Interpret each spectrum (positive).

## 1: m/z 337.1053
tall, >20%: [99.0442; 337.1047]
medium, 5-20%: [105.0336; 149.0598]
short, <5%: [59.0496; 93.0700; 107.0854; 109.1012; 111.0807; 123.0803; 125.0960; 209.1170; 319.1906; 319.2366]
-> Tentative composition C15H22KO6+. A better scan would help confirm this. Observed at 3.6 min.
Peak formulas, by exact mass: m/z 59.0496 C3H7O+; m/z 93.0700 C7H9+; m/z 99.0442 C5H7O2+; m/z 105.0336 C7H5O+; m/z 107.0854 C8H11+; m/z 109.1012 C8H13+; m/z 111.0807 C7H11O+; m/z 123.0803 C8H11O+; m/z 125.0960 C8H13O+; m/z 149.0598 C9H9O2+; m/z 209.1170 C12H17O3+; m/z 337.1047 precursor

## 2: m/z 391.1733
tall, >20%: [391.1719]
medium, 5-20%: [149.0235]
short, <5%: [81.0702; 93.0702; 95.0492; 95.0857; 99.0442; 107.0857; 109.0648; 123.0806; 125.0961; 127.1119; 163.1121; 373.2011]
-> Tentative composition C19H28NaO7+. Observed at 3.6 min.
Peak formulas, by exact mass: m/z 81.0702 C6H9+; m/z 93.0702 C7H9+; m/z 95.0492 C6H7O+; m/z 95.0857 C7H11+; m/z 99.0442 C5H7O2+; m/z 107.0857 C8H11+; m/z 109.0648 C7H9O+; m/z 123.0806 C8H11O+; m/z 125.0961 C8H13O+; m/z 127.1119 C8H15O+; m/z 149.0235 C8H5O3+; m/z 163.1121 C11H15O+; m/z 391.1719 precursor

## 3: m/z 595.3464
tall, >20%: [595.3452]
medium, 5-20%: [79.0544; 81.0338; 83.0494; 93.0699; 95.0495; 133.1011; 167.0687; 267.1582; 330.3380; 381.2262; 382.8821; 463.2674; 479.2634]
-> Tentative composition C32H51O10+. A better scan would help confirm this. Observed at 3.5 min.
Peak formulas, by exact mass: m/z 79.0544 C6H7+; m/z 81.0338 C5H5O+; m/z 83.0494 C5H7O+; m/z 93.0699 C7H9+; m/z 95.0495 C6H7O+; m/z 133.1011 C10H13+; m/z 381.2262 C21H33O6+; m/z 479.2634 C26H39O8+; m/z 595.3452 precursor

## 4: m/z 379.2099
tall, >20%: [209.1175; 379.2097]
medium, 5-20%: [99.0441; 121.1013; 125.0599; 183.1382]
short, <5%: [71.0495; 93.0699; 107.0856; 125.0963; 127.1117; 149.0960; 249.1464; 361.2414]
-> Low-mass fragments fit 149.0960 C10H13O+, 127.1117 C8H15O+, 125.0963 C8H13O+, 125.0599 C7H9O2+, 121.1013 C9H13+, 107.0856 C8H11+, 99.0441 C5H7O2+, 93.0699 C7H9+, 71.0495 C4H7O+. Formula candidates: C19H32NaO6+ 0.20. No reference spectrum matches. Observed at 3.3 min.

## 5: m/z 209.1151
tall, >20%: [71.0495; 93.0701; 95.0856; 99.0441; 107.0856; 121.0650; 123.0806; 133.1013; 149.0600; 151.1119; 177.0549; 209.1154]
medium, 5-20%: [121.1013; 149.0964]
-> Tentative composition C10H18NaO3+. This spectrum alone may not be enough to confirm it. Observed at 3.3 min.
Peak formulas, by exact mass: m/z 71.0495 C4H7O+; m/z 93.0701 C7H9+; m/z 95.0856 C7H11+; m/z 99.0441 C5H7O2+; m/z 107.0856 C8H11+; m/z 121.0650 C8H9O+ (C2H9NaO2 lost); m/z 121.1013 C9H13+ (CH5NaO3 lost); m/z 123.0806 C8H11O+ (C2H7NaO2 lost); m/z 133.1013 C10H13+ (H5NaO3 lost); m/z 149.0964 C10H13O+ (H5NaO2 lost); m/z 151.1119 C10H15O+ (H3NaO2 lost); m/z 209.1154 precursor

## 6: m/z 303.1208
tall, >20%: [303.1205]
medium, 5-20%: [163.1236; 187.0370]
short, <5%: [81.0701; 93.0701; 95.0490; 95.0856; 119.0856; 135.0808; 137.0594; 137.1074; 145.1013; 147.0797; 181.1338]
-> Tentative composition C15H20NaO5+. A better scan would help confirm this. Observed at 3.5 min.
Peak formulas, by exact mass: m/z 81.0701 C6H9+; m/z 93.0701 C7H9+; m/z 95.0490 C6H7O+; m/z 95.0856 C7H11+; m/z 119.0856 C9H11+; m/z 135.0808 C9H11O+; m/z 137.0594 C8H9O2+; m/z 145.1013 C11H13+; m/z 147.0797 C10H11O+; m/z 187.0370 C9H8NaO3+; m/z 303.1205 precursor

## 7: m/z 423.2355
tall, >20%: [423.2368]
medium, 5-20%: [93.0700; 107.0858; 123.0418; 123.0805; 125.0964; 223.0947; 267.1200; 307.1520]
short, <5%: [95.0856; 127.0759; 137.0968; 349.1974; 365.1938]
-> Low-mass fragments fit 137.0968 C9H13O+, 127.0759 C7H11O2+, 125.0964 C8H13O+, 123.0805 C8H11O+, 107.0858 C8H11+, 95.0856 C7H11+, 93.0700 C7H9+. Formula: undetermined. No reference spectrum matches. Observed at 3.5 min.

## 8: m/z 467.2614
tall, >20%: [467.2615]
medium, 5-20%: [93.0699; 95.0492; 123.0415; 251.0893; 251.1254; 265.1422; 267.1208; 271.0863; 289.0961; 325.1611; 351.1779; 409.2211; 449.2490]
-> Tentative composition C23H40NaO8+. Observed at 3.5 min.
Peak formulas, by exact mass: m/z 93.0699 C7H9+; m/z 95.0492 C6H7O+; m/z 123.0415 C5H8NaO2+; m/z 251.0893 C11H16NaO5+; m/z 251.1254 C12H20NaO4+; m/z 265.1422 C13H22NaO4+; m/z 267.1208 C12H20NaO5+; m/z 351.1779 C17H28NaO6+; m/z 467.2615 precursor

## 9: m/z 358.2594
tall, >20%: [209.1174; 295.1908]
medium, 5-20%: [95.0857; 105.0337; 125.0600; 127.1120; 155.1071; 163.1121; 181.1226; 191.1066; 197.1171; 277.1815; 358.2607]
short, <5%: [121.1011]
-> Low-mass fragments fit 155.1071 C9H15O2+, 127.1120 C8H15O+, 125.0600 C7H9O2+, 95.0857 C7H11+. Formula candidates: C19H36NO5+ 0.34. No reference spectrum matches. Observed at 3.5 min.

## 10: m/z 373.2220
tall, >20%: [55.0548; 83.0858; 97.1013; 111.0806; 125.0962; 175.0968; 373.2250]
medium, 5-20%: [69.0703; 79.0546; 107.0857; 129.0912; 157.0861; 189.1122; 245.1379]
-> Tentative composition C19H33O7+. Observed at 3.6 min.
Peak formulas, by exact mass: m/z 55.0548 C4H7+; m/z 69.0703 C5H9+; m/z 79.0546 C6H7+; m/z 83.0858 C6H11+; m/z 97.1013 C7H13+; m/z 107.0857 C8H11+; m/z 111.0806 C7H11O+; m/z 125.0962 C8H13O+; m/z 129.0912 C7H13O2+; m/z 157.0861 C8H13O3+; m/z 175.0968 C8H15O4+; m/z 189.1122 C9H17O4+; m/z 245.1379 C12H21O5+; m/z 373.2250 precursor

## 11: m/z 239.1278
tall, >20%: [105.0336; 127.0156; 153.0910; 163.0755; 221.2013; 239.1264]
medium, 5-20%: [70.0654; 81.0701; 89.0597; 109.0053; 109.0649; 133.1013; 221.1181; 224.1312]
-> Likely formula C13H18O4 ([M+H]+, ion C13H19O4+). Likely class: Benzene and substituted derivatives. Observed at 3.6 min.
Peak formulas, by exact mass: m/z 81.0701 C6H9+; m/z 89.0597 C4H9O2+; m/z 105.0336 C7H5O+; m/z 109.0649 C7H9O+; m/z 133.1013 C10H13+; m/z 153.0910 C9H13O2+ (C4H6O2 lost); m/z 163.0755 C10H11O2+ (C3H8O2 lost); m/z 221.1181 C13H17O3+ (H2O lost); m/z 239.1264 precursor

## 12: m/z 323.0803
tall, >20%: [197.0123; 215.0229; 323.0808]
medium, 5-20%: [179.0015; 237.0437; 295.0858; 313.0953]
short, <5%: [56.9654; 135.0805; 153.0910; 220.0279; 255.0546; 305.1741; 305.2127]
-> Reads as metal adduct ion. Observed at 3.7 min.

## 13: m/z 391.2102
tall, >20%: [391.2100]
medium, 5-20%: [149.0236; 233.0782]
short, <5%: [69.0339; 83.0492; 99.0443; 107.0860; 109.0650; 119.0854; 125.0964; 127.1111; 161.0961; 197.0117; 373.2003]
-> Tentative composition C20H32NaO6+. A better scan would help confirm this. Observed at 3.6 min.
Peak formulas, by exact mass: m/z 69.0339 C4H5O+; m/z 83.0492 C5H7O+; m/z 99.0443 C5H7O2+; m/z 107.0860 C8H11+; m/z 109.0650 C7H9O+; m/z 119.0854 C9H11+; m/z 125.0964 C8H13O+; m/z 127.1111 C8H15O+; m/z 149.0236 C8H5O3+; m/z 161.0961 C11H13O+; m/z 233.0782 C11H14NaO4+; m/z 373.2003 C20H30NaO5+ (H2O lost); m/z 391.2100 precursor

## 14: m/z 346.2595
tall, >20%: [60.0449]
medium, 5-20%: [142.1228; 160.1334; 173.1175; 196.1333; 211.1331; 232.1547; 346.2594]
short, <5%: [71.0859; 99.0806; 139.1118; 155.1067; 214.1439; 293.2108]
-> Tentative composition C18H36NO5+. A better scan would help confirm this. Observed at 3.3 min.
Peak formulas, by exact mass: m/z 99.0806 C6H11O+; m/z 139.1118 C9H15O+; m/z 155.1067 C9H15O2+; m/z 160.1334 C8H18NO2+; m/z 173.1175 C9H17O3+; m/z 214.1439 C11H20NO3+; m/z 232.1547 C11H22NO4+; m/z 346.2594 precursor

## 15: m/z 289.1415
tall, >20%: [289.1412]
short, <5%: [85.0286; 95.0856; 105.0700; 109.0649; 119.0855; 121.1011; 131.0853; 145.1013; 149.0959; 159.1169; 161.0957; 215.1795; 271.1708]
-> Tentative composition C15H22NaO4+. Observed at 3.5 min.
Peak formulas, by exact mass: m/z 85.0286 C4H5O2+; m/z 95.0856 C7H11+; m/z 105.0700 C8H9+; m/z 109.0649 C7H9O+; m/z 119.0855 C9H11+; m/z 121.1011 C9H13+; m/z 131.0853 C10H11+; m/z 145.1013 C11H13+; m/z 149.0959 C10H13O+; m/z 159.1169 C12H15+; m/z 161.0957 C11H13O+; m/z 289.1412 precursor

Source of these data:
Organism or sample type: Homo sapiens
Acquired on: Q Exactive
Study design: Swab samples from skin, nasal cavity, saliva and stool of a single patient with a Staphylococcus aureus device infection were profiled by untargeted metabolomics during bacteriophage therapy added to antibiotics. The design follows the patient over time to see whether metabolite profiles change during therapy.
Sample: time: day 4; extract: methanol-water (4:1); material: saliva swab; method: C18 reverse phase, positive ESI, Q Exactive; clinical group: Staphylococcus aureus device infection; treatment: bacteriophage therapy with antibiotics
Study: Bacteriophage
